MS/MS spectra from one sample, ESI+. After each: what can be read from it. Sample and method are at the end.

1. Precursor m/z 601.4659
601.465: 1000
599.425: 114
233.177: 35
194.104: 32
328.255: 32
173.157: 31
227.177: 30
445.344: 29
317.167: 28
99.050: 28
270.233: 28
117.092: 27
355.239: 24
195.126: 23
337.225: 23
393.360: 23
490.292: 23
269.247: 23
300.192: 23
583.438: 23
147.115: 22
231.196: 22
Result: Tentative composition C32H66NaO8+. This ion alone may not settle the call. RT = 8.3 min

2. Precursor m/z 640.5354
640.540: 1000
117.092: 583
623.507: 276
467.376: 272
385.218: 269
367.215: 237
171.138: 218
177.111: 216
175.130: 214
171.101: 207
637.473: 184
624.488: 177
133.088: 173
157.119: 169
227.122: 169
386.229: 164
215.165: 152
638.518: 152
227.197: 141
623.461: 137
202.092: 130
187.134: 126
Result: Tentative composition C34H74NO9+. RT = 8.3 min

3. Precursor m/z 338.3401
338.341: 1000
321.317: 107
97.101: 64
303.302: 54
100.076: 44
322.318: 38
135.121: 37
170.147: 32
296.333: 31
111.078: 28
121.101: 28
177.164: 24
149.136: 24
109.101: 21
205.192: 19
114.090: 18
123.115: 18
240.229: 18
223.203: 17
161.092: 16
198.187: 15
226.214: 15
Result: Likely the lipid FA 22:1 amide (C22H43NO, [M+H]+). Estimated probability 0.75. RT = 8.3 min.
Assigned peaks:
  97.101 C7H13+
  100.076 C5H10NO+
  109.101 C8H13+
  114.090 C6H12NO+
  121.101 C9H13+
  177.164 C13H21+
  296.333 C20H42N+
  303.302 C22H39+
  321.317 C22H41O+
  338.341 C22H44NO+ precursor

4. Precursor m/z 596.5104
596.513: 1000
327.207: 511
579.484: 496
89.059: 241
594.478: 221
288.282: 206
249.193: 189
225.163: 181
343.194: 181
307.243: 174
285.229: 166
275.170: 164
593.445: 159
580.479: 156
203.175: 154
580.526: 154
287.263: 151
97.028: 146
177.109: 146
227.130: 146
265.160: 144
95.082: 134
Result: Tentative composition C32H70NO8+. This scan alone may not settle the call. RT = 8.3 min

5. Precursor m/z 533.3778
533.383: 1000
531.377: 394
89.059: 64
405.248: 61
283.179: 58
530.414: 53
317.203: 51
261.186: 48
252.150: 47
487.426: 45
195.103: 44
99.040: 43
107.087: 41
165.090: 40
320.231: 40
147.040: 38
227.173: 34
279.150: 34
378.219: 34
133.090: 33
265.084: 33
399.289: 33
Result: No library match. Formula: undetermined. Low-mass fragments fit 89.059 C4H9O2+. RT = 8.4 min

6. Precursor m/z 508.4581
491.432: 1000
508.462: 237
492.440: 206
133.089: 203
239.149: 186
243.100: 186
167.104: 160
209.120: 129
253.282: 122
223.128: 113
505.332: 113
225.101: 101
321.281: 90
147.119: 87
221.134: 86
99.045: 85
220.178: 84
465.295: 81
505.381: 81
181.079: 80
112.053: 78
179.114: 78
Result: Tentative composition C28H62NO6+. This scan alone may not settle the call. Estimated probability 0.73. RT = 8.4 min.
Assigned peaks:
  99.045 C5H7O2+
  239.149 C10H23O6+
  491.432 C28H59O6+
  508.462 C28H62NO6+ precursor

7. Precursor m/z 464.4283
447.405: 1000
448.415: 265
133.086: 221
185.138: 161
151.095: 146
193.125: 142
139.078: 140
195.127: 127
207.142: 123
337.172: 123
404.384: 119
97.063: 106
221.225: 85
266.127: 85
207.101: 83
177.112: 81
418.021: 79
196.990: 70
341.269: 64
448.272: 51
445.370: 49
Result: Tentative composition C26H58NO5+. Estimated probability 0.65. RT = 8.4 min.
Assigned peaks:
  97.063 C6H9O+
  151.095 C6H15O4+
  221.225 C16H29+
  447.405 C26H55O5+
Chance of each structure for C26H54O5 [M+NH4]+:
  2-[2-[2-(2-octadecoxyethoxy)ethoxy]ethoxy]ethanol, CCCCCCCCCCCCCCCCCCOCCOCCOCCOCCO (38%)
  something else (62%)

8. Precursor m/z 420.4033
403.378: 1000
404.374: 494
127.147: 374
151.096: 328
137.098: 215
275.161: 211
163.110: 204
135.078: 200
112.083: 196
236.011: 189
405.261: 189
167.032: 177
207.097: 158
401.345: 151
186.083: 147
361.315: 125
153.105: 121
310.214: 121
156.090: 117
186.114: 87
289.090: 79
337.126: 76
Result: Tentative composition C24H54NO4+. RT = 8.4 min

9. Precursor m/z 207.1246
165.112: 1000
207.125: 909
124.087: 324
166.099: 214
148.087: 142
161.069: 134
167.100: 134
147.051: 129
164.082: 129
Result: Ion C10H15N4O+, likely [M+H]+ of C10H14N4O; structure open. Estimated probability 0.77. RT = 8.4 min.
Assigned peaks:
  124.087 C6H10N3+
  148.087 C8H10N3+
  164.082 C8H10N3O+
  165.112 C8H13N4+
  207.125 C10H15N4O+ precursor

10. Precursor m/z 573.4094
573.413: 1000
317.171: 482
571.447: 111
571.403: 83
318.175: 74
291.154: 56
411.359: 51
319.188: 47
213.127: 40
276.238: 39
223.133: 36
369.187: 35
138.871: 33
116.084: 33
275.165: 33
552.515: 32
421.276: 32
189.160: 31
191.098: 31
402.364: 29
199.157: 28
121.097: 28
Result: Ion C33H58NaO6+, likely [M+Na]+ of C33H58O6; structure open. This scan alone may not settle the call. Estimated probability 0.79. RT = 8.5 min.
Assigned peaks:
  213.127 C15H17O+
  223.133 C13H19O3+
  275.165 C17H23O3+
  317.171 C17H26NaO4+
  411.359 C27H48NaO+
  573.413 C33H58NaO6+ precursor

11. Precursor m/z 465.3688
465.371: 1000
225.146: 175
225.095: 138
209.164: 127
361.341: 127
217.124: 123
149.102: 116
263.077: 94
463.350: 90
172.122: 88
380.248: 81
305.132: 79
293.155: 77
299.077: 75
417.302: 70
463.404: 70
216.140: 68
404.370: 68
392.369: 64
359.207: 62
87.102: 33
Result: Tentative composition C30H50NaO2+. This ion alone may not settle the call. RT = 8.5 min

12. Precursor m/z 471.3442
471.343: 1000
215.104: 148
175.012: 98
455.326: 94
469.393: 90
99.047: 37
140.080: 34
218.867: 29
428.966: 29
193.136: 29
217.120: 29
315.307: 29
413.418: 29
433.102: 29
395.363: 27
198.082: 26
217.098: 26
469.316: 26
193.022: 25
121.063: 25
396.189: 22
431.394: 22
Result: Tentative composition C28H48NaO4+. RT = 8.6 min

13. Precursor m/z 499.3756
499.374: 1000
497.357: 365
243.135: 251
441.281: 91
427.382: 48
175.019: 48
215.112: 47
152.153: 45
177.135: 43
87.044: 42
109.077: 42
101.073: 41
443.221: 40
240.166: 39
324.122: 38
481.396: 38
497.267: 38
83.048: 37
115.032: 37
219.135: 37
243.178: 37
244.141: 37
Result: Tentative composition C30H52NaO4+. RT = 8.6 min

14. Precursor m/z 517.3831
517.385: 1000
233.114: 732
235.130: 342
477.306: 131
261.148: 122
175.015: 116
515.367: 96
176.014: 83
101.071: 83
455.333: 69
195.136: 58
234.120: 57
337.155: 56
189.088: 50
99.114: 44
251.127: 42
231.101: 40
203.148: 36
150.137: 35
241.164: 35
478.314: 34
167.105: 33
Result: Ion C30H54NaO5+, likely [M+Na]+ of C30H54O5; structure open. This scan alone may not settle the call. Estimated probability 0.75. RT = 8.6 min.
Assigned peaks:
  167.105 C10H15O2+
  189.088 C10H14NaO2+
  233.114 C12H18NaO3+
  235.130 C12H20NaO3+
  251.127 C14H19O4+
  517.385 C30H54NaO5+ precursor

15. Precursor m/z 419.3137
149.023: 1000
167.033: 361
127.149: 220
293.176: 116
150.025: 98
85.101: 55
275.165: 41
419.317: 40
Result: [M+H]+ of C26H42O4; a weak lead is Diisononyl phthalate, CC(C)CCCCCCOC(=O)c1ccccc1C(=O)OCCCCCCC(C)C or something close to it. Estimated probability 0.64. RT = 8.6 min.
Assigned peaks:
  85.101 C6H13+
  127.149 C9H19+
  149.023 C8H5O3+
  167.033 C8H7O4+
  275.165 C17H23O3+
  293.176 C17H25O4+
  419.317 C26H43O4+ precursor
Chance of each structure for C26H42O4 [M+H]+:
  Diisononyl phthalate, CC(C)CCCCCCOC(=O)c1ccccc1C(=O)OCCCCCCC(C)C (44%)
  Bis(3,5,5-trimethylhexyl) phthalate, CC(CCOC(=O)c1ccccc1C(=O)OCCC(C)CC(C)(C)C)CC(C)(C)C (6%)
  Di(2,6-dimethyl-4-heptyl) phthalate, CC(C)CC(CC(C)C)OC(=O)c1ccccc1C(=O)OC(CC(C)C)CC(C)C (3%)
  bis(4,6-dimethylheptyl) benzene-1,2-dicarboxylate, CC(C)CC(C)CCCOC(=O)c1ccccc1C(=O)OCCCC(C)CC(C)C (3%)
  something else (44%)

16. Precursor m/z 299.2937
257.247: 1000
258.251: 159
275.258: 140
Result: [M+H]+ of C19H38O2; a weak lead is Isopropyl palmitate, CCCCCCCCCCCCCCCC(=O)OC(C)C or something close to it. Estimated probability 0.51. RT = 8.7 min.
Assigned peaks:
  257.247 C16H33O2+
Chance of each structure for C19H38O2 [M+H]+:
  Isopropyl palmitate, CCCCCCCCCCCCCCCC(=O)OC(C)C (51%)
  Propyl palmitate, CCCCCCCCCCCCCCCC(=O)OCCC (5%)
  something else (44%)

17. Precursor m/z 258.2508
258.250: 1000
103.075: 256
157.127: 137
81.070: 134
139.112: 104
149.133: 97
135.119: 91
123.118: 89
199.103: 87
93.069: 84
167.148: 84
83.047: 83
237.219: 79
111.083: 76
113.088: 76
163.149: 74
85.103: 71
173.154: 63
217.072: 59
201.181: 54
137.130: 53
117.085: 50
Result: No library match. Formula: undetermined. RT = 8.7 min

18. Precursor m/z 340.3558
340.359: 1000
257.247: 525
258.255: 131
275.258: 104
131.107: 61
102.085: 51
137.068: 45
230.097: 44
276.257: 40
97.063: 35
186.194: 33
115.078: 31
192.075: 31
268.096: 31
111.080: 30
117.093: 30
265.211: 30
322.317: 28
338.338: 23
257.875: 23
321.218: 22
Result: Tentative composition C22H46NO+. This scan alone may not settle the call. RT = 8.8 min

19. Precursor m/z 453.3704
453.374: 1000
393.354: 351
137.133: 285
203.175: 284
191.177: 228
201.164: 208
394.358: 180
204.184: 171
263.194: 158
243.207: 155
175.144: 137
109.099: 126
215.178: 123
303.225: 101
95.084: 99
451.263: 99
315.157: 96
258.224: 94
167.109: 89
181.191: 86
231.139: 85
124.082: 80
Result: Tentative composition C31H49O2+. RT = 8.8 min

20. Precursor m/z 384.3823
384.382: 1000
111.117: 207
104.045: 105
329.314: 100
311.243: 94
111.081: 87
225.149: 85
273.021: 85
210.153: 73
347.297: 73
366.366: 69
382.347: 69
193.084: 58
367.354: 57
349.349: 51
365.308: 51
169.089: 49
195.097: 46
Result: Composition C24H50NO2+; not identified further. RT = 8.8 min

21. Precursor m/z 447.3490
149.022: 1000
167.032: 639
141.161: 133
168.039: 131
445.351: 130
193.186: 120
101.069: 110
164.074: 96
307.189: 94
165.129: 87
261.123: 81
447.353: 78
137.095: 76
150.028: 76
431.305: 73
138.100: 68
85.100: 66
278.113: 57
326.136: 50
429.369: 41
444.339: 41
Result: Tentative composition C28H47O4+. This scan alone may not settle the call. Estimated probability 0.82. RT = 8.9 min.
Assigned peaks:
  85.100 C6H13+
  137.095 C9H13O+
  149.022 C8H5O3+
  167.032 C8H7O4+
  307.189 C18H27O4+

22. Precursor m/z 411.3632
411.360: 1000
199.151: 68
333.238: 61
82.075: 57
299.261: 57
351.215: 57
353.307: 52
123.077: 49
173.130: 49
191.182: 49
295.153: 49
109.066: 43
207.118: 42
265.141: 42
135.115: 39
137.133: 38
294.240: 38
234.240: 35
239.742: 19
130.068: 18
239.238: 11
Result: Tentative composition C29H47O+. This scan alone may not settle the call. RT = 9.0 min

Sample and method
Organism or sample type: Homo sapiens
Mass spectrometer: maXis
Preparation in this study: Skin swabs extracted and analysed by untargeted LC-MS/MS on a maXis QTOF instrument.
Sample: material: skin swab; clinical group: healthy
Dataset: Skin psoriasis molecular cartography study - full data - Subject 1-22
Keywords: Skin, Psoriasis
Repository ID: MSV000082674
